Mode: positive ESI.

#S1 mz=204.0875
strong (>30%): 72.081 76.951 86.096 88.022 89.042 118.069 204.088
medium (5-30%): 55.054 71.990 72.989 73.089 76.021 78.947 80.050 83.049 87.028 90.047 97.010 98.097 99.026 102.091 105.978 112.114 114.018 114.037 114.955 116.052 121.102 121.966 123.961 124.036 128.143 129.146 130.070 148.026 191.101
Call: Neutral losses: C4H8 to 148.026. Ion formula probably C9H18NS2+. The call may need more than this one scan. Estimated probability 0.79. Retention 2044 s.

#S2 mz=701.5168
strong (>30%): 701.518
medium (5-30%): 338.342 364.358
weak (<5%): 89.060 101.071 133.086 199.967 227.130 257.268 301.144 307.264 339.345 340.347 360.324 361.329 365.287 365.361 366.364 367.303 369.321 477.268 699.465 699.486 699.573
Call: Low-mass fragments fit 133.086 C6H13O3+, 101.071 C4H9N2O+. No confident formula. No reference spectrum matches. Retention 2077 s.

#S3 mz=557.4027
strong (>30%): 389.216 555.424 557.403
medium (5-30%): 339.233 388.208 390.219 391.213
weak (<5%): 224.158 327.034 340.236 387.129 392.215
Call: Ion formula probably C30H62NaO3S2+. Estimated probability 0.57. Retention 2035 s.
Candidates for C30H62O3S2 [M+Na]+, with the chance of each: CCCCCCCCCCCCSCCOCCOCCS(=O)CCCCCCCCCCCC (in silico) (13%); not listed (87%)

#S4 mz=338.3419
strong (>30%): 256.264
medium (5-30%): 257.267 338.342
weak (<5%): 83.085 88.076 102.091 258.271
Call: Likely N-cyclohexylhexadecanamide, CCCCCCCCCCCCCCCC(=O)NC1CCCCC1 or a close isomer (C22H43NO, [M+H]+). Class: Fatty Acyls. Estimated probability 0.75. Retention 2067 s.
Candidates for C22H43NO [M+H]+, with the chance of each: N-cyclohexylhexadecanamide, CCCCCCCCCCCCCCCC(=O)NC1CCCCC1 (75%); not listed (25%)

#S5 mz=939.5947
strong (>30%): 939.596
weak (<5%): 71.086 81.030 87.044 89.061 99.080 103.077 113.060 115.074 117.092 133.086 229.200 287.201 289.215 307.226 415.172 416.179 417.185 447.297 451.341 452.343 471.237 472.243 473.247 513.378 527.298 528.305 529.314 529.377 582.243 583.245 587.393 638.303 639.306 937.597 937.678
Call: Low-mass fragments fit 133.086 C6H13O3+, 117.092 C6H13O2+, 113.060 C6H9O2+, 87.044 C4H7O2+, 71.086 C5H11+. Commonly read as 133.086 (polyethylene glycol unit), though other structures fit. No confident formula. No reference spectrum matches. Retention 2060 s.

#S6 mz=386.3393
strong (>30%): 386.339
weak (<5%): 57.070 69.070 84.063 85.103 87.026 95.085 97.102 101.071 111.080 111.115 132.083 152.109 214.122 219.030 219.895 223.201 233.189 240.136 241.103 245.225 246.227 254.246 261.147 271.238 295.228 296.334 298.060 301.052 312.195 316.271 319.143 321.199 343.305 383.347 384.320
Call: Ion formula C24H45NNaO+; adduct and structure open. This ion alone may not settle the call. Retention 2089 s.

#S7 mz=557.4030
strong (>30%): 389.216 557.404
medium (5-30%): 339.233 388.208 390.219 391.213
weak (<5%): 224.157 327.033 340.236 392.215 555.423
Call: Ion formula probably C30H62NaO3S2+. Estimated probability 0.57. Retention 2095 s.
Candidates for C30H62O3S2 [M+Na]+, with the chance of each: CCCCCCCCCCCCSCCOCCOCCS(=O)CCCCCCCCCCCC (in silico) (13%); not listed (87%)

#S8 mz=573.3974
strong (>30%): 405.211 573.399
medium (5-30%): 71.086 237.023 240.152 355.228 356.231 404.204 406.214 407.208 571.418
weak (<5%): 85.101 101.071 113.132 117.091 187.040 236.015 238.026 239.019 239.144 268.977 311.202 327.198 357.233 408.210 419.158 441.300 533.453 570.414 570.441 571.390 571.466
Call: Ion formula probably C30H62NaO4S2+. Estimated probability 0.63. Retention 2095 s.

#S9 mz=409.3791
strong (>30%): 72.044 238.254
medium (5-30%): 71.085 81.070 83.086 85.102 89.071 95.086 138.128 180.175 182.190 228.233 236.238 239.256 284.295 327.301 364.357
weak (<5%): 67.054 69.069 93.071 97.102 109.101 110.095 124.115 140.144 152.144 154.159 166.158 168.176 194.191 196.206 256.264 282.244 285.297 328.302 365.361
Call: Low-mass fragments fit 95.086 C7H11+, 89.071 C3H9N2O+, 85.102 C6H13+, 83.086 C6H11+, 72.044 C3H6NO+. Ranked ion formulas (unconfirmed): C25H49N2O2+, score 0.67. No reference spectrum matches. Retention 2083 s.

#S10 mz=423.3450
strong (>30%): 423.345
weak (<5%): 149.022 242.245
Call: Ion formula probably C24H48NaO4+. This ion alone may not settle the call. Retention 2016 s.

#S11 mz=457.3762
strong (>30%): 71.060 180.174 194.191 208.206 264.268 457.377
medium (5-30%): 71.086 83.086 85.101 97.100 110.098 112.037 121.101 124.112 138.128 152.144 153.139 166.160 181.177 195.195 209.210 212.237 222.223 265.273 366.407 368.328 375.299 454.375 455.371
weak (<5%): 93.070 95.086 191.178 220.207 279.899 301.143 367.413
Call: Low-mass fragments fit 152.144 C10H18N+, 138.128 C9H16N+, 83.086 C6H11+, 71.086 C5H11+, 71.060 C3H7N2+. No confident formula. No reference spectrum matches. Retention 2102 s.

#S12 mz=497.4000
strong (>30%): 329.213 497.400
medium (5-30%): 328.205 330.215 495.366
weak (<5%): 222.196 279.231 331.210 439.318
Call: Ion formula probably C28H58NaO3S+. Estimated probability 0.57. Retention 2075 s.

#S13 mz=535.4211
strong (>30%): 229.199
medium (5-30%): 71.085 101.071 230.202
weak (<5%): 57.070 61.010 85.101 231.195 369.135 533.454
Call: Low-mass fragments fit 101.071 C4H9N2O+, 71.085 C5H11+. No confident formula. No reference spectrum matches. Retention 2101 s.

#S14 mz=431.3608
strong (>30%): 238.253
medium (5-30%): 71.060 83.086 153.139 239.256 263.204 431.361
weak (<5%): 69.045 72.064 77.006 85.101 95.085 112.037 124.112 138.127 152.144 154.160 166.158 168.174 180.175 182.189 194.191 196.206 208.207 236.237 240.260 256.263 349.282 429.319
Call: Low-mass fragments fit 153.139 C9H17N2+, 83.086 C6H11+, 71.060 C3H7N2+. No confident formula. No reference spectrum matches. Retention 2086 s.

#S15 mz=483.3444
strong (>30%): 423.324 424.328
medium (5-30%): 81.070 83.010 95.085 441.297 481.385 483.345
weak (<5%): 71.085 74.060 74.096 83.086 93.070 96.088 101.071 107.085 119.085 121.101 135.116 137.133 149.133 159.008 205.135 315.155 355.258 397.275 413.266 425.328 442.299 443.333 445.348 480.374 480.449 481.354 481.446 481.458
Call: Neutral losses: C2H4O2 to 423.324. Ion C29H48NaO4+, likely [M+Na]+ of C29H48O4; structure open. Estimated probability 0.83. Retention 2079 s.
Candidates for C29H48O4 [M+Na]+, with the chance of each: CCC1C(OC(C)=O)C2C3CCC(C(C)CCC(=O)OC)C3(C)CCC2C2(C)CCCCC12 (6%); CC(=O)OC1CCC2(C)C3CCC4(C)C(C(C)CCCC(C)C)CCC4C3CC(=O)C2(O)C1 (6%); COC(=O)CCCCC(C)C1CCC2C3CCC4CC(OC(C)=O)CCC4(C)C3CCC12C (6%); not listed (82%)

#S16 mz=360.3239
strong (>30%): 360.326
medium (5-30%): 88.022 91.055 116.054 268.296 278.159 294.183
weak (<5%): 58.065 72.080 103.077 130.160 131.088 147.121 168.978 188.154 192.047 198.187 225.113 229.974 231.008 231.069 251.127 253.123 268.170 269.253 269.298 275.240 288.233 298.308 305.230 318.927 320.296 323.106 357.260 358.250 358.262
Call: Ion formula C22H43NNaO+; adduct and structure open. This ion alone may not settle the call. Retention 2070 s.

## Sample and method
MS platform: maXis
Preparation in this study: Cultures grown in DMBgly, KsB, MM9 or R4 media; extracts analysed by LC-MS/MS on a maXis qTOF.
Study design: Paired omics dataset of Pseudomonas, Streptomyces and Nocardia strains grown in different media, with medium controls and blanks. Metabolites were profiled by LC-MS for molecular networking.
Medium: KsB
Run type: medium control
Project: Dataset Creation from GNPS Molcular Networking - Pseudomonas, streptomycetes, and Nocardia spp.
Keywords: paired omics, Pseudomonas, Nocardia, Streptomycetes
